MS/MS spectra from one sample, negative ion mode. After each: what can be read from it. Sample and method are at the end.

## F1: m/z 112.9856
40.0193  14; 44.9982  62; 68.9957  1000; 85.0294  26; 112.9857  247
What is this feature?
Likely Trifluoroacetic acid, O=C(O)C(F)(F)F (C2HF3O2, [M-H]-). Likely class: Carboxylic acids and derivatives. tR 7.5 min. Collision energy 30.
Candidates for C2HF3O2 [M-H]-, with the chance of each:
Trifluoroacetic acid, O=C(O)C(F)(F)F: 0.82
something else: 0.18
Annotated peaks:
112.9857 C2F3O2- (precursor)
68.9957 CF3-

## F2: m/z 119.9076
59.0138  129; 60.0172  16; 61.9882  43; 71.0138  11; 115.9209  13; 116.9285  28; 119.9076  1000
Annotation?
Unknown. tR 7.6 min. Collision energy 30.

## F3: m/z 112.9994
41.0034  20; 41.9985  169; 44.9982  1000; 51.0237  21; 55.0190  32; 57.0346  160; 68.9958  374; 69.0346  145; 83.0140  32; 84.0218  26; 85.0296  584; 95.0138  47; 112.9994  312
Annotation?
Likely formula C3H2N2O3 ([M-H]-, ion C3HN2O3-). The spectrum may be mixed. tR 7.9 min. Collision energy 30.

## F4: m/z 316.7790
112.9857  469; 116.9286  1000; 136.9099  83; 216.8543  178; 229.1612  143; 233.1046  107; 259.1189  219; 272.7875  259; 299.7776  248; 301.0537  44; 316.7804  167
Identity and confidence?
Reads as inorganic or metal-containing ion. tR 6.5 min. Collision energy 30.

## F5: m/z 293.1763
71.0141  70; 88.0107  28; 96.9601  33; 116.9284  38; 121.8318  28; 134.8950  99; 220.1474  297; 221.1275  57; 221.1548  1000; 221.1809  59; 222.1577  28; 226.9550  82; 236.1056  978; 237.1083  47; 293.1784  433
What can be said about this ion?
Ranked ion formulas (unconfirmed): C17H25O4- 0.91. Under C17H25O4-: fragment formulas: 221.1548 C14H21O2-, 71.0141 C3H3O2-. tR 6.6 min. Collision energy 30.

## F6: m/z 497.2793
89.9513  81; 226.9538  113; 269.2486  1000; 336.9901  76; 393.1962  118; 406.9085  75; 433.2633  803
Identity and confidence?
Ranked ion formulas (unconfirmed): C23H45O9S- 0.19; C25H42N2O6P- 0.09. Losses from the precursor: CH2O2 + H2O to 433.2633. tR 6.7 min. Collision energy 30.

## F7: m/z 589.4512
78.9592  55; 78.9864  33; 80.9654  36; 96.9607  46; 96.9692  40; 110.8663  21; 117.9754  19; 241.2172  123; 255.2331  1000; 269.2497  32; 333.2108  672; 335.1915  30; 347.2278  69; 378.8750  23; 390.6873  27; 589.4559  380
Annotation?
Ranked ion formulas (unconfirmed): C33H65O6S- 0.16. tR 6.9 min. Collision energy 30.

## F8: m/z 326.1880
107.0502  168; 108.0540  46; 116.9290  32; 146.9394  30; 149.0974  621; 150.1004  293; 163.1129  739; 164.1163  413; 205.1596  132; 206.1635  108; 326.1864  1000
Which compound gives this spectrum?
Likely formula C18H30O3S ([M-H]-, ion C18H29O3S-). What was isolated is the M+1 isotope of that ion. The spectrum may be mixed. tR 6.5 min. Collision energy 30.

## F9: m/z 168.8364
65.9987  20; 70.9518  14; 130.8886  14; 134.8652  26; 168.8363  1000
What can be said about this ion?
Reads as inorganic or metal-containing ion. tR 7.4 min. Collision energy 30.

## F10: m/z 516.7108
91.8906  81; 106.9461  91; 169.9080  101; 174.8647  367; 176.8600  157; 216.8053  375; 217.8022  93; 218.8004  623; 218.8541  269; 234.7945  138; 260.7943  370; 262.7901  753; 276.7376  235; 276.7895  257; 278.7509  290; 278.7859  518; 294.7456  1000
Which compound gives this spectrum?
Reads as inorganic or metal-containing ion. tR 7.4 min. Collision energy 30.

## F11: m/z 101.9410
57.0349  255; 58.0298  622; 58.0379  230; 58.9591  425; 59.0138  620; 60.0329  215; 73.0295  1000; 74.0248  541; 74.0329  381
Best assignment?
Unassigned. The spectrum may be mixed. tR 8.0 min. Collision energy 30.

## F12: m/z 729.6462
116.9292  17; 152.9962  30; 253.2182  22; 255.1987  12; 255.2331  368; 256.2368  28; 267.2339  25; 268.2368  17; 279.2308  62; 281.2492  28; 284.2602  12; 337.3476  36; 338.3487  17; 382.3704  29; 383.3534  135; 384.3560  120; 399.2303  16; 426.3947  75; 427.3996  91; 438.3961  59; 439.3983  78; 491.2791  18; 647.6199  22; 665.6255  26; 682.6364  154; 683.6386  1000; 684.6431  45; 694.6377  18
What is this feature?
Ion formula C43H86NO7-; adduct and structure open. What was isolated is the M+1 isotope of that ion. tR 7.0 min. Collision energy 30.

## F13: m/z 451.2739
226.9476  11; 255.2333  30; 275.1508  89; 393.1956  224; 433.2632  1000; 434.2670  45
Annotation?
Ranked ion formulas (unconfirmed): C22H43O7S- 0.30. Losses from the precursor: H2O to 433.2632. tR 6.7 min. Collision energy 30.

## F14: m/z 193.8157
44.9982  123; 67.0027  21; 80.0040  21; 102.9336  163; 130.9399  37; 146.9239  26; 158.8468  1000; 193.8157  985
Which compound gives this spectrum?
Reads as inorganic or metal-containing ion. tR 7.6 min. Collision energy 30.

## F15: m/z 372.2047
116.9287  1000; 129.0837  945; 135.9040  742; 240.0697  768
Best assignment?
Ion formula probably C19H26N5O3-. Some main peaks are unassigned, so the spectrum may be mixed. tR 7.0 min. Collision energy 30.

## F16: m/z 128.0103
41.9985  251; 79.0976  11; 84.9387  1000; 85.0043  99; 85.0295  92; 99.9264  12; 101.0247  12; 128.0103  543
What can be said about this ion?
Ion formula C3H2N3O3-; adduct and structure open. A better scan would help confirm this. tR 7.0 min. Collision energy 30.

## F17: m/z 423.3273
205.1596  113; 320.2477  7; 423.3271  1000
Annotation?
Likely formula C29H44O2 ([M-H]-, ion C29H43O2-). A better scan would help confirm this. tR 7.0 min. Collision energy 30.
Candidates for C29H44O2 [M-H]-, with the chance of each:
CC(C)(C)c1cc(Cc2cc(C(C)(C)C)cc(C(C)(C)C)c2O)c(O)c(C(C)(C)C)c1: 0.09
Antioxidant 702, CC(C)(C)c1cc(Cc2cc(C(C)(C)C)c(O)c(C(C)(C)C)c2)cc(C(C)(C)C)c1O: 0.04
CC(C)(C)CC(C)(C)c1ccc(O)c(Cc2cc(C(C)(C)CC(C)(C)C)ccc2O)c1: 0.03
something else: 0.84
Annotated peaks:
423.3271 C29H43O2- (precursor)
205.1596 C14H21O-

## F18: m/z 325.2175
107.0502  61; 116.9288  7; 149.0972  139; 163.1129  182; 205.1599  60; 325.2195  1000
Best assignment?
Ranked ion formulas (unconfirmed): C22H29O2- 0.93. If right, neutral C22H30O2, [M-H]-. Under C22H29O2-: peaks explained: 205.1599 C14H21O-, 163.1129 C11H15O-, 149.0972 C10H13O-, 107.0502 C7H7O-. The spectrum may be mixed. tR 6.5 min. Collision energy 30.

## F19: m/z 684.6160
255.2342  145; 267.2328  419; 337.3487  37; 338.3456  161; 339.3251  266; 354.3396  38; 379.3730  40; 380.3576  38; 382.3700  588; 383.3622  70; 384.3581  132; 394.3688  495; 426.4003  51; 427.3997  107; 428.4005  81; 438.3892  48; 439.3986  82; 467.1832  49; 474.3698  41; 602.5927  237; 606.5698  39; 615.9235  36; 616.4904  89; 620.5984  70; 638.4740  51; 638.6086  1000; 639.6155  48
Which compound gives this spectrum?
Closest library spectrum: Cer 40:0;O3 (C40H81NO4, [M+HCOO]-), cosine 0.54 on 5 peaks; too weak to name it. Ranked ion formulas (unconfirmed): C41H82NO6- 0.91. Under C41H82NO6-: fragment formulas: 638.6086 C40H80NO4-, 620.5984 C40H78NO3-, 394.3688 C25H48NO2-, 382.3700 C24H48NO2-, 267.2328 C17H31O2-. tR 7.2 min. Collision energy 30.

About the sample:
Source: Lacticaseibacillus casei
MS platform: Thermo Orbitrap Exploris 120
Treatment: hydrogen peroxide oxidative stress
Genotype: evolved strain
Material: bacterial cells
Medium: MRS
Dose: 1.5 mM
Method: negative ion mode, reversed phase
Time: 2 hours
Dataset: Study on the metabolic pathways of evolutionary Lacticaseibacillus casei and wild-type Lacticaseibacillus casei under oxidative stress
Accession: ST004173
